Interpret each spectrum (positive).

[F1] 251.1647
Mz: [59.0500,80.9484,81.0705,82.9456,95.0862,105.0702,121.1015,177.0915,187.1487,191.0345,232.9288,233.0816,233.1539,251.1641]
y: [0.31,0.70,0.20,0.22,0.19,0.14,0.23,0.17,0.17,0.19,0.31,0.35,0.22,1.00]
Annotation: Ion C15H23O3+, likely [M+H]+ of C15H22O3; structure open. (p = 0.93). RT = 10 s.
Peaks:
59.0500 C3H7O+
81.0705 C6H9+
95.0862 C7H11+
105.0702 C8H9+
121.1015 C9H13+
177.0915 C11H13O2+
187.1487 C14H19+
233.1539 C15H21O2+
251.1641 C15H23O3+ (precursor)

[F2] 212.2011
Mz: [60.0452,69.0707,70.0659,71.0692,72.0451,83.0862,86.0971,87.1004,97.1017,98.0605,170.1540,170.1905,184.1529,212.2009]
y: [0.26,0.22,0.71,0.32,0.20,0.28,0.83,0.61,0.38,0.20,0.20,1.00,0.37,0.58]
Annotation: Ion C13H26NO+, likely [M+H]+ of C13H25NO; structure open. (p = 0.79). RT = 15 s.
Structure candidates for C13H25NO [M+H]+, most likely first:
N-undec-10-enylacetamide, C=CCCCCCCCCCNC(C)=O, p=43%
something else, p=57%
Peaks:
60.0452 C2H6NO+
69.0707 C5H9+
70.0659 C4H8N+
72.0451 C3H6NO+
83.0862 C6H11+
86.0971 C5H12N+
97.1017 C7H13+
98.0605 C5H8NO+
170.1540 C10H20NO+
170.1905 C11H24N+
212.2009 C13H26NO+ (precursor)

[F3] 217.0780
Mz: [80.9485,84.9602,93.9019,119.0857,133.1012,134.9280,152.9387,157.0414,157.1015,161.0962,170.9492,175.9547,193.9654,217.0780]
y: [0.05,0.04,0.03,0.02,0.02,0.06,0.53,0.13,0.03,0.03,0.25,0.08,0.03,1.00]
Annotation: Tentative composition C13H14OP+. A better scan would help confirm this. RT = 15 s

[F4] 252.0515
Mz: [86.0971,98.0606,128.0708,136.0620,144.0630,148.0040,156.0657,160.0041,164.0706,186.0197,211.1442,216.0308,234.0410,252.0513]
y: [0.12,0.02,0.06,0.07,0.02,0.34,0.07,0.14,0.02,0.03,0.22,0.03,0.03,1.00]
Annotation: Likely TES, O=S(=O)(O)CCNC(CO)(CO)CO (C6H15NO6S, [M+Na]+). Another ion of the same compound would help confirm this. (p = 0.88). RT = 19 s.
Peaks:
86.0971 C5H12N+
98.0606 C5H8NO+
128.0708 C6H10NO2+
144.0630 C4H11NNaO3+
148.0040 C2H7NNaO3S+
160.0041 C3H7NNaO3S+
234.0410 C6H13NNaO5S+
252.0513 C6H15NNaO6S+ (precursor)

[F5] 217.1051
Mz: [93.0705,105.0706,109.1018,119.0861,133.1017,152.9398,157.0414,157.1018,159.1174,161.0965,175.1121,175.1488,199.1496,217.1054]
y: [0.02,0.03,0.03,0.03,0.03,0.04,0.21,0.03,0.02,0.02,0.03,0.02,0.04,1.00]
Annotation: Fragments with one fitting formula: 159.1174 C12H15+, 157.1018 C12H13+, 133.1017 C10H13+, 119.0861 C9H11+, 105.0706 C8H9+, 93.0705 C7H9+. Formula: undetermined. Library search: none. RT = 37 s

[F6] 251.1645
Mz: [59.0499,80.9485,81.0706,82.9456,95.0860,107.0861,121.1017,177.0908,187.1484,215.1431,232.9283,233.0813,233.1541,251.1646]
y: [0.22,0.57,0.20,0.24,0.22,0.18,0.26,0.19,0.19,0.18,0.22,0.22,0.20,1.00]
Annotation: Precursor loses H2O to 233.1541, 2 H2O to 215.1431, CH2O2 + H2O to 187.1484. Fragments with one fitting formula: 121.1017 C9H13+, 107.0861 C8H11+, 95.0860 C7H11+. Formula: undetermined. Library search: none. RT = 57 s

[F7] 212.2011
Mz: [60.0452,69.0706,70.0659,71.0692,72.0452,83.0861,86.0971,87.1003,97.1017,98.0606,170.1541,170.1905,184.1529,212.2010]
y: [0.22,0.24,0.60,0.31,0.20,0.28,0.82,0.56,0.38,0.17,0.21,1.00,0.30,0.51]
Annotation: Ion C13H26NO+, likely [M+H]+ of C13H25NO; structure open. (p = 0.79). RT = 61 s.
Structure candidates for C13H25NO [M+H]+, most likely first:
N-undec-10-enylacetamide, C=CCCCCCCCCCNC(C)=O, p=43%
something else, p=57%
Peaks:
60.0452 C2H6NO+
69.0706 C5H9+
70.0659 C4H8N+
72.0452 C3H6NO+
83.0861 C6H11+
86.0971 C5H12N+
97.1017 C7H13+
98.0606 C5H8NO+
170.1541 C10H20NO+
170.1905 C11H24N+
212.2010 C13H26NO+ (precursor)

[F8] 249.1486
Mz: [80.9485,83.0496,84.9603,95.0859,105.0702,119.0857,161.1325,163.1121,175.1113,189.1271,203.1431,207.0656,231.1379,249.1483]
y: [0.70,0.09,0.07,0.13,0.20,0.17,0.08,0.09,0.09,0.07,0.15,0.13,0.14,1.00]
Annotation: Composition C15H21O3+; not identified further. (p = 1.00). RT = 65 s.
Peaks:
83.0496 C5H7O+
95.0859 C7H11+
105.0702 C8H9+
119.0857 C9H11+
161.1325 C12H17+
163.1121 C11H15O+
175.1113 C12H15O+
189.1271 C13H17O+
203.1431 C14H19O+
231.1379 C15H19O2+
249.1483 C15H21O3+ (precursor)

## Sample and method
MS platform: Q Exactive
Sample: material: tryptophan-conjugated bile acid standard; run type: standard
Study: ApoE KO additional experiments with bile acids
